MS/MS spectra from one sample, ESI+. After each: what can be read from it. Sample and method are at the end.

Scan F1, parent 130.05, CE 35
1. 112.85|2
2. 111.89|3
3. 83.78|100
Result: Tentative composition C5H8NO3+. The call may need more than this one scan. RT 16.4 min.

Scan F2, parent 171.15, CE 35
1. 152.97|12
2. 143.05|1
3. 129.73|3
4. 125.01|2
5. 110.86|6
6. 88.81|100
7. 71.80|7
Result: Tentative composition C9H19N2O+. The call may need more than this one scan. RT 16.5 min.

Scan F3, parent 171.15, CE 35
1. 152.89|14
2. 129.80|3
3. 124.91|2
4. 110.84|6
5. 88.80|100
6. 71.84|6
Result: Tentative composition C9H19N2O+. The call may need more than this one scan. RT 17.0 min.

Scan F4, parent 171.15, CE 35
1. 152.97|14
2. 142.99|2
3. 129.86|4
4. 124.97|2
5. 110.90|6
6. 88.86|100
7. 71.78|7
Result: Tentative composition C9H19N2O+. The call may need more than this one scan. RT 17.1 min.

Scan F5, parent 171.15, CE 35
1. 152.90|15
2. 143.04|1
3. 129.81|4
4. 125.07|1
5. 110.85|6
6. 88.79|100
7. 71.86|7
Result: Tentative composition C9H19N2O+. The call may need more than this one scan. RT 17.2 min.

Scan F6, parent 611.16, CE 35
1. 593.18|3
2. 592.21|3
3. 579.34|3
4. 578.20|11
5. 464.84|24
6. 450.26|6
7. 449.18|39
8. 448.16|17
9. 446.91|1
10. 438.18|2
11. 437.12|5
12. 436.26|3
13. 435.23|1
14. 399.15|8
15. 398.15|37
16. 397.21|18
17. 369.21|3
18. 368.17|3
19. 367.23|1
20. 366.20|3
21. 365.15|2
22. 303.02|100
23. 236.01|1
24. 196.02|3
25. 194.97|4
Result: Tentative composition C27H31O16+. The call may need more than this one scan. RT 17.4 min.

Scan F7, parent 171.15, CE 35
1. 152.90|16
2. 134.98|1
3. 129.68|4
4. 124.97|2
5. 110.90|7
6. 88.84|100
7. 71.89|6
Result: Tentative composition C9H19N2O+. The call may need more than this one scan. RT 16.5 min.

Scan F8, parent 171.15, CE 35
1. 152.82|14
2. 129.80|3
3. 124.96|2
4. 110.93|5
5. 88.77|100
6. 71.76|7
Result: Tentative composition C9H19N2O+. The call may need more than this one scan. RT 17.3 min.

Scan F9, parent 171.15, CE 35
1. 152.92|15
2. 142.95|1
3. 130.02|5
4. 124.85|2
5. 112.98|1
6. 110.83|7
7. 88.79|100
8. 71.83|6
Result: Tentative composition C9H19N2O+. The call may need more than this one scan. RT 17.1 min.

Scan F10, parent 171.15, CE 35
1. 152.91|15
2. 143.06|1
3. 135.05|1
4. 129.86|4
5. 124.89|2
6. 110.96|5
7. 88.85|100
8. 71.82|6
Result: Tentative composition C9H19N2O+. The call may need more than this one scan. RT 17.4 min.

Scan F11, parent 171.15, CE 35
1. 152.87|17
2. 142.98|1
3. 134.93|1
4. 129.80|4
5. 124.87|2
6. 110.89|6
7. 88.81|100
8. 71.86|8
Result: Tentative composition C9H19N2O+. The call may need more than this one scan. RT 16.4 min.

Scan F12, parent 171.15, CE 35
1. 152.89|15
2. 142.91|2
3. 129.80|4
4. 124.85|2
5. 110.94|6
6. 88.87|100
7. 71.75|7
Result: Tentative composition C9H19N2O+. The call may need more than this one scan. RT 17.1 min.

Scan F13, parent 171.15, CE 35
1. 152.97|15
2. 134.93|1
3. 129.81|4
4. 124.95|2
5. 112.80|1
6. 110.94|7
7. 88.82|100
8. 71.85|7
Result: Tentative composition C9H19N2O+. The call may need more than this one scan. RT 17.3 min.

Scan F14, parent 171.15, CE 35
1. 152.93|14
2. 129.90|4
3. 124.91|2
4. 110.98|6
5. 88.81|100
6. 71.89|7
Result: Tentative composition C9H19N2O+. The call may need more than this one scan. RT 17.3 min.

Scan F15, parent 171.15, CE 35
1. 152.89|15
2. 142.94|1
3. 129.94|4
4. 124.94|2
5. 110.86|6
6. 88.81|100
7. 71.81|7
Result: Tentative composition C9H19N2O+. The call may need more than this one scan. RT 17.3 min.

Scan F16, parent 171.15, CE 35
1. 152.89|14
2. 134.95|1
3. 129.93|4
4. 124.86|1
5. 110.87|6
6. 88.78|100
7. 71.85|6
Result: Tentative composition C9H19N2O+. The call may need more than this one scan. RT 16.4 min.

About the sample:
Source given for the study: Solanum lycopersicum
Mass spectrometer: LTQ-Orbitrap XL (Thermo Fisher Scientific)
Sample metadata: dev stage: stage 3 fruit; tissue: fruit; organism: Solanum lycopersicum; isolate: KTP001
Dataset: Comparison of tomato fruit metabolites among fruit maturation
